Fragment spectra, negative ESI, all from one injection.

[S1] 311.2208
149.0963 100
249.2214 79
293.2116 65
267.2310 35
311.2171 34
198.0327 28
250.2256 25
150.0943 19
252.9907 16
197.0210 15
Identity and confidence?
Mass differences fit CO2 to 267.2310. Composition C18H31O4-; not identified further. tR 8.3 min. Collision energy 22.

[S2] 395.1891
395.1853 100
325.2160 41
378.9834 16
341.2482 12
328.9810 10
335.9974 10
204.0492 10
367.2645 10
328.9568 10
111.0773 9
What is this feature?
Unknown. tR 8.3 min. Collision energy 29.

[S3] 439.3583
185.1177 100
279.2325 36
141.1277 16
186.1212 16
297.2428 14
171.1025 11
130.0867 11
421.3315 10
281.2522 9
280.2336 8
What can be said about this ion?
Low-mass fragments fit 141.1277 C9H17O-, 130.0867 C6H12NO2-. tR 9.8 min. Collision energy 33.

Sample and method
Source: Homo sapiens
Instrument: Agilent 6550 QTOF
Preparation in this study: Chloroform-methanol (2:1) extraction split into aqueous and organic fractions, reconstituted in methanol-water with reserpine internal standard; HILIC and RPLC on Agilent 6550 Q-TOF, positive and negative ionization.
Clinical group: unexplained infertility
Method: RPLC negative mode
Material: follicular fluid
Run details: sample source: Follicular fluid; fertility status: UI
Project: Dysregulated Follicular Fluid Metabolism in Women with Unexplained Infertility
